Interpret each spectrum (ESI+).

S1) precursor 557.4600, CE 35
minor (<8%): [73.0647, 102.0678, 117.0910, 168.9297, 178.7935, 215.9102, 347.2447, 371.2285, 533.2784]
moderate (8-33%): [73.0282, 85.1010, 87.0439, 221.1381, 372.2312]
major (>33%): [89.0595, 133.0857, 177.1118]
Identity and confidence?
Fragments with one fitting formula: 117.0910 C6H13O2+, 89.0595 C4H9O2+, 87.0439 C4H7O2+, 85.1010 C6H13+, 73.0647 C4H9O+, 73.0282 C3H5O2+. Commonly read as 89.0595 (polyethylene glycol unit), though other structures fit. The spectrum may be mixed. tR 212 s.

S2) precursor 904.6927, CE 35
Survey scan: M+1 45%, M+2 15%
minor (<8%): [97.1010 [C7H13+], 111.1166 [C8H15+], 131.0699 [C6H11O3+], 161.1171 [C8H17O3+], 175.0962 [C8H15O4+], 219.1227 [C10H19O5+], 283.1750 [C12H27O7+], 297.3153 [C20H41O+], 327.2024, 635.3856 [C28H59O15+]]
moderate (8-33%): [117.0908 [C6H13O2+], 221.1382 [C10H21O5+], 341.3418 [C22H45O2+], 385.3684 [C24H49O3+]]
major (>33%): [133.0857, 177.1120, 887.6672 [C46H95O15+ (NH3 lost)], 904.6935 [precursor]]
Identity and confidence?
C46H98NO15+; most likely C46H94O15 as [M+NH4]+. No structure assigned. (p = 0.75). tR 213 s.
Structure candidates for C46H94O15 [M+NH4]+, most likely first: 0.35 CCCCCCCCCCCCCCCCCCOCCOCCOCCOCCOCCOCCOCCOCCOCCOCCOCCOCCOCCOCCO | 0.65 none of these

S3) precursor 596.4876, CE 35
minor (<8%): [95.9041, 180.8826, 228.0712, 257.2119, 580.2805]
moderate (8-33%): [85.1009 [C6H13+], 87.0439 [C4H7O2+], 117.0907 [C6H13O2+], 177.1119, 221.1374, 579.4808]
major (>33%): [89.0595, 133.0857, 533.4191 [C33H57O5+ (C2H9NO lost)]]
Identity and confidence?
Best ion formula, uncertain: C35H66NO6+. This spectrum alone may not be enough to confirm it. (p = 0.68). tR 213 s.

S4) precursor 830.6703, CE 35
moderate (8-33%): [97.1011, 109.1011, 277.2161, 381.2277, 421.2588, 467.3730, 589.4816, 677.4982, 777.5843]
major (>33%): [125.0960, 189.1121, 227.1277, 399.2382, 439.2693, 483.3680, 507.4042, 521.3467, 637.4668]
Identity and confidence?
Fragments with one fitting formula: 125.0960 C8H13O+, 109.1011 C8H13+, 97.1011 C7H13+. The spectrum may be mixed. tR 213 s.

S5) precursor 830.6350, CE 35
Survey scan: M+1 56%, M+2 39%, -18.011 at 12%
moderate (8-33%): [97.1009 [C7H13+], 109.1009 [C8H13+], 125.0958 [C8H13O+], 277.2159 [C18H29O2+], 421.2585 [C24H37O6+], 467.3725 [C28H51O5+], 507.4040 [C31H55O5+], 521.3464, 589.4803, 677.4976, 777.5858 [C46H81O9+ (2 H2O + NH3 lost)]]
major (>33%): [189.1118 [C9H17O4+], 227.1275 [C12H19O4+], 381.2276 [C21H33O6+], 399.2378 [C21H35O7+], 439.2689 [C24H39O7+], 483.3678 [C28H51O6+], 637.4667]
Identity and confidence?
Best ion formula, uncertain: C46H88NO11+. tR 214 s.

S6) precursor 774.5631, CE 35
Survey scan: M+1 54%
minor (<8%): [86.0963 [C5H12N+], 89.0596, 124.9997 [C2H6O4P+], 133.0857, 774.5588 [precursor]]
moderate (8-33%): [756.5535 [C42H79NO8P+ (H2O lost)]]
major (>33%): [184.0732 [C5H15NO4P+]]
Best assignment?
Probably PC 34:2;O, C42H80NO9P, as [M+H]+. (p = 0.87). tR 215 s.

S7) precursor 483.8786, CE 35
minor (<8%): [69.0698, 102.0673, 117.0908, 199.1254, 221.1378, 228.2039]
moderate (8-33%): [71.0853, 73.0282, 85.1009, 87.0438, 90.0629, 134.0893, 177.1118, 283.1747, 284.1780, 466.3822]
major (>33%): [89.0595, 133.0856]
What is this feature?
Fragments with one fitting formula: 117.0908 C6H13O2+, 89.0595 C4H9O2+, 87.0438 C4H7O2+, 85.1009 C6H13+, 73.0282 C3H5O2+, 71.0853 C5H11+, 69.0698 C5H9+. Commonly read as 89.0595 (polyethylene glycol unit), though other structures fit. The spectrum may be mixed. tR 215 s.

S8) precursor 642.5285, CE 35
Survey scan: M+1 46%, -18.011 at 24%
moderate (8-33%): [87.0439 [C4H7O2+], 95.0855 [C7H11+], 103.0388 [C4H7O3+], 109.1011 [C8H13+], 227.1270 [C12H19O4+], 241.2153 [C15H29O2+], 285.2415 [C17H33O3+], 311.2582 [C19H35O3+], 313.2726 [C19H37O3+], 351.2537 [C21H35O4+], 453.3579 [C27H49O5+], 467.3684, 561.4505 [C35H61O5+ (C2H11NO2 lost)], 642.5207]
major (>33%): [89.0595, 133.0858, 177.1118, 589.4818 [C37H65O5+ (2 H2O + NH3 lost)]]
Which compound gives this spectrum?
C37H72NO7+; most likely C37H68O7 as [M+NH4]+. No structure assigned. Class: Fatty Acyls. (p = 0.87). tR 216 s.
Structure candidates for C37H68O7 [M+NH4]+, most likely first: 0.07 CCCCCCCCCCCCC(O)C1CCC(C(O)CCCCCCC(O)CCCCCC2CC(CC(C)=O)C(=O)O2)O1 | 0.05 CCCCCCC(O)CCCC(O)C1CCC(C2CCC(C(O)CCCCCCCCCCCCC3CC(C)OC3=O)O2)O1 | 0.04 CCCCCCCCCCCCCCC(O)C1CCC(C(O)CCCCC(O)CCCCCC2CC(CC(C)=O)C(=O)O2)O1 | 0.04 annoglacin B, CCCCCCCCCCCCC(O)C1CCC(C(O)CCCCC(O)CCCCCCCC(O)CC2=CC(C)OC2=O)O1 | 0.03 Squamoxinone, CCCCCCCCCCCCC(O)C1CCC(C(O)CCCCCC(O)CCCCCCC2CC(CC(C)=O)C(=O)O2)O1 | 0.77 none of these

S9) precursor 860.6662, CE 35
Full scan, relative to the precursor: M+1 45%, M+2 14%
minor (<8%): [178.1152, 592.3605]
moderate (8-33%): [90.0629, 97.1009 [C7H13+], 117.0907 [C6H13O2+], 134.0891, 175.0960 [C8H15O4+], 221.1376 [C10H21O5+], 341.3421 [C22H45O2+], 342.3445, 353.2311 [C20H33O5+], 385.3680 [C24H49O3+], 386.3729, 579.3498, 673.5009]
major (>33%): [133.0856, 177.1119, 844.6436]
What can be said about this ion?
Tentatively CCCCCCCCCCCCCCCCCCOCCOCCOCCOCCOCCOCCOCCOCCOCCOCCOCCOCCOCCO or a related isomer (C44H90O14, [M+NH4]+). (p = 0.54). tR 217 s.
Structure candidates for C44H90O14 [M+NH4]+, most likely first: 0.54 CCCCCCCCCCCCCCCCCCOCCOCCOCCOCCOCCOCCOCCOCCOCCOCCOCCOCCOCCO | 0.46 none of these

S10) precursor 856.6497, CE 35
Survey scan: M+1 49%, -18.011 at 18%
moderate (8-33%): [97.1010 [C7H13+], 109.1010 [C8H13+], 125.0959 [C8H13O+], 189.1120 [C9H17O4+], 277.2159 [C18H29O2+], 421.2584 [C24H37O6+], 491.3731 [C30H51O5+], 533.4200 [C33H57O5+], 615.4973, 803.6014 [C48H83O9+ (2 H2O + NH3 lost)]]
major (>33%): [227.1276 [C12H19O4+], 399.2381 [C21H35O7+], 439.2693 [C24H39O7+], 493.3891 [C30H53O5+], 509.3832 [C30H53O6+], 521.3469, 663.4826, 703.5134]
Identity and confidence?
Best ion formula, uncertain: C48H90NO11+. tR 217 s.

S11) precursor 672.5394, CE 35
minor (<8%): [81.0698 [C6H9+], 85.1011 [C6H13+], 95.0854 [C7H11+], 173.1169 [C9H17O3+], 459.2798]
moderate (8-33%): [89.0595, 97.1010 [C7H13+], 133.0858, 171.1013 [C9H15O3+], 189.1119 [C9H17O4+]]
major (>33%): [109.1010 [C8H13+], 125.0959 [C8H13O+], 227.1276 [C12H19O4+], 381.2275, 399.2379, 467.3730 [C28H51O5+], 483.3679 [C28H51O6+], 637.4667]
Identity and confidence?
Best ion formula, uncertain: C38H74NO8+. This spectrum alone may not be enough to confirm it. (p = 0.77) The spectrum may be mixed. tR 218 s.
Structure candidates for C38H70O8 [M+NH4]+, most likely first: 0.16 CCCCCCCCCCCCCCCCCCc1ccc(OCCOCCOCCOCCOCCOCCOCCO)cc1 | 0.84 none of these

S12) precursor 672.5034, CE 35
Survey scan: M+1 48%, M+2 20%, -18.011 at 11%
minor (<8%): [81.0698 [C6H9+], 171.1014 [C9H15O3+], 459.2794]
moderate (8-33%): [83.0855 [C6H11+], 89.0596, 95.0854 [C7H11+], 97.1011 [C7H13+], 109.1011 [C8H13+], 125.0960 [C8H13O+], 133.0858, 173.1171 [C9H17O3+], 189.1121 [C9H17O4+]]
major (>33%): [227.1277 [C12H19O4+], 381.2277, 399.2380 [C21H35O7+], 467.3731 [C28H51O5+], 483.3678 [C28H51O6+], 637.4666 [C37H65O8+ (H2O + NH3 lost)]]
What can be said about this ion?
Best ion formula, uncertain: C37H70NO9+. tR 219 s.

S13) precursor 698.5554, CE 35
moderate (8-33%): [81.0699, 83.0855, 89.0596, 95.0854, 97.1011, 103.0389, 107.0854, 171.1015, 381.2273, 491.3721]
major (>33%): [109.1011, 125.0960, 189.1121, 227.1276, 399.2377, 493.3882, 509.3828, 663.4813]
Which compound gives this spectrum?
Fragments with one fitting formula: 171.1015 C9H15O3+, 125.0960 C8H13O+, 109.1011 C8H13+, 107.0854 C8H11+, 103.0389 C4H7O3+, 97.1011 C7H13+, 95.0854 C7H11+, 89.0596 C4H9O2+, 83.0855 C6H11+, 81.0699 C6H9+. The spectrum may be mixed. tR 219 s.

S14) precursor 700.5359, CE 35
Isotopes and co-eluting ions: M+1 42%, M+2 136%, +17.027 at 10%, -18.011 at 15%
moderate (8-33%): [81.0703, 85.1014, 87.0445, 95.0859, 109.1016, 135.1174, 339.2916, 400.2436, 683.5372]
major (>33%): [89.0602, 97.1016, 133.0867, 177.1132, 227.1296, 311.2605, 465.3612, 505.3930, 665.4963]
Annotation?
Precursor loses H2O + NH3 to 665.4963. Fragments with one fitting formula: 109.1016 C8H13+, 97.1016 C7H13+, 95.0859 C7H11+, 89.0602 C4H9O2+, 87.0445 C4H7O2+, 85.1014 C6H13+, 81.0703 C6H9+. Commonly read as 89.0602 (polyethylene glycol unit), though other structures fit. tR 220 s.

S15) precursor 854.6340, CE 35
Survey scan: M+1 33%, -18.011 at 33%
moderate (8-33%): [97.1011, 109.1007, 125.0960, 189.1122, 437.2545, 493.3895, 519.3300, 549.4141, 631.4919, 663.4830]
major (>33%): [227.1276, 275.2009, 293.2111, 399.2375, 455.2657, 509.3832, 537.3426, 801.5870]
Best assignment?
Fragments with one fitting formula: 125.0960 C8H13O+, 109.1007 C8H13+, 97.1011 C7H13+. tR 220 s.

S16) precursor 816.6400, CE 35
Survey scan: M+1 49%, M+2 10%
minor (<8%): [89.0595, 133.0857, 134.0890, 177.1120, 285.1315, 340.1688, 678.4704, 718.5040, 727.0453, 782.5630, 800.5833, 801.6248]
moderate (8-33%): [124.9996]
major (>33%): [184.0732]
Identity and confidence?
Fragments with one fitting formula: 89.0595 C4H9O2+. tR 221 s.

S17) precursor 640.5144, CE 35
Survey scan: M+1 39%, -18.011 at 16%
moderate (8-33%): [81.0696 [C6H9+], 83.0853 [C6H11+], 85.1009 [C6H13+], 93.0696 [C7H9+], 95.0853 [C7H11+], 97.1009 [C7H13+], 109.1008 [C8H13+], 121.1009 [C9H13+], 133.0856, 277.2160 [C18H29O2+], 351.2529 [C21H35O4+], 605.4755 [C37H65O6+ (H2O + NH3 lost)], 623.5083 [C37H69NO6+•]]
major (>33%): [89.0594, 311.2576 [C19H35O3+], 465.3573 [C28H49O5+], 505.3889, 587.4665 [C37H63O5+ (2 H2O + NH3 lost)]]
What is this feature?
Best ion formula, uncertain: C37H70NO7+. (p = 0.63). tR 222 s.

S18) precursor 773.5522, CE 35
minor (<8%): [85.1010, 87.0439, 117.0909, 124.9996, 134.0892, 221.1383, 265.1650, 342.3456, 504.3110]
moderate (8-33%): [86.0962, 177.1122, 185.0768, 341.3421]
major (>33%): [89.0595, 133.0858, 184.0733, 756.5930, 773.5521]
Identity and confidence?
Probably PC 34:3;O, C42H78NO9P, as [M+H]+. What was isolated is the M+1 isotope of that ion. (p = 0.74) The spectrum may be mixed. tR 223 s.

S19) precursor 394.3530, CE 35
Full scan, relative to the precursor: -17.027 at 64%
minor (<8%): [71.0854 [C5H11+], 85.1009 [C6H13+], 112.9391, 119.9773, 191.0905, 378.3298]
moderate (8-33%): [89.0596, 133.0858, 166.1585 [C11H20N+], 184.2058 [C12H26N+], 195.1224 [C8H19O5+], 196.1260, 377.3535]
major (>33%): [72.0806, 129.1021]
Annotation?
Best ion formula, uncertain: C21H48NO5+. This spectrum alone may not be enough to confirm it. (p = 0.58). tR 223 s.

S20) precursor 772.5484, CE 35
minor (<8%): [86.0963 [C5H12N+], 87.0439 [C4H7O2+], 97.1009 [C7H13+], 124.9996 [C2H6O4P+], 283.1752, 297.3156 [C20H41O+], 503.3074]
moderate (8-33%): [85.1010 [C6H13+], 117.0908 [C6H13O2+], 177.1121, 221.1384, 341.3422, 385.3690 [C27H47N+•]]
major (>33%): [89.0595, 133.0857, 184.0733 [C5H15NO4P+], 755.5894, 772.5479 [precursor]]
Which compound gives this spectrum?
Probably PC 34:3;O, C42H78NO9P, as [M+H]+. A better scan would help confirm this. (p = 0.76) The spectrum may be mixed. tR 223 s.

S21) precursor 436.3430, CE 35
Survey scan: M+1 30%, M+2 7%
minor (<8%): [85.1009, 89.0595, 133.0857, 164.9204, 191.0697, 195.1225, 209.0803, 279.1589, 368.8228, 419.3731]
moderate (8-33%): [71.0854 [C5H11+], 167.0337 [C8H7O4+]]
major (>33%): [149.0232 [C8H5O3+]]
What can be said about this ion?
C26H46NO4+; most likely C26H42O4 as [M+NH4]+. No structure assigned. (p = 0.80). tR 224 s.
Structure candidates for C26H42O4 [M+NH4]+, most likely first: 0.10 Dinonyl phthalate, CCCCCCCCCOC(=O)c1ccccc1C(=O)OCCCCCCCCC | 0.03 dinonan-2-yl benzene-1,3-dicarboxylate, CCCCCCCC(C)OC(=O)c1cccc(C(=O)OC(C)CCCCCCC)c1 | 0.03 Di(2,6-dimethyl-4-heptyl) phthalate, CC(C)CC(CC(C)C)OC(=O)c1ccccc1C(=O)OC(CC(C)C)CC(C)C | 0.84 none of these

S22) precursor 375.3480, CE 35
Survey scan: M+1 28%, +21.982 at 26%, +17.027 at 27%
minor (<8%): [97.1011 [C7H13+], 104.0684, 107.8661, 109.0079, 110.8795, 164.9204, 181.1262, 224.2201, 233.1083, 264.8244]
major (>33%): [71.0854 [C5H11+], 85.1010 [C6H13+]]
What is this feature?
Best ion formula, uncertain: C22H47O4+. A better scan would help confirm this. (p = 0.83). tR 224 s.

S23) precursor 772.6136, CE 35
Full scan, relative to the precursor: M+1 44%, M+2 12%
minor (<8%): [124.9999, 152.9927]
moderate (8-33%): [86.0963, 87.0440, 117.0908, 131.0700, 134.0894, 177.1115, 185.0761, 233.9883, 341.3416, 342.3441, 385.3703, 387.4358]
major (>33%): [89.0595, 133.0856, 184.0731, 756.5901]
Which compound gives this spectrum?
Fragments with one fitting formula: 131.0700 C6H11O3+, 117.0908 C6H13O2+, 89.0595 C4H9O2+, 87.0440 C4H7O2+, 86.0963 C5H12N+. Commonly read as 89.0595 (polyethylene glycol unit), though other structures fit. tR 225 s.

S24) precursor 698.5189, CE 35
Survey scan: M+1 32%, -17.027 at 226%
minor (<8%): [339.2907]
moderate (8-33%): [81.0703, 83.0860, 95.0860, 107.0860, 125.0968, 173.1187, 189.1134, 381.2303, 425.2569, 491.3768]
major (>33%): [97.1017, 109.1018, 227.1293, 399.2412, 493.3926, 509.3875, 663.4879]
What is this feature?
Best ion formula, uncertain: C39H72NO9+. tR 225 s.

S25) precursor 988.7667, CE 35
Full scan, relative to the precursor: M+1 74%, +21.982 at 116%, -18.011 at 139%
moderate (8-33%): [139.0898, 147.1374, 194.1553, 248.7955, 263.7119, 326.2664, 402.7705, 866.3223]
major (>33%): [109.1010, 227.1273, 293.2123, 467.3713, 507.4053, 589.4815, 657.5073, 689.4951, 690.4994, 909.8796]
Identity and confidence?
Fragments with one fitting formula: 147.1374 C8H19O2+, 109.1010 C8H13+. tR 226 s.

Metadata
Species: Homo sapiens
Instrument: Obitrap ID-X Tribrid
Material: tibial bone
Clinical group: deceased body donor
Method: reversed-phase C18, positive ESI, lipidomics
Decomposition stage: Fresh
Time: 2-10 days (fresh, pre-placement)
Dataset: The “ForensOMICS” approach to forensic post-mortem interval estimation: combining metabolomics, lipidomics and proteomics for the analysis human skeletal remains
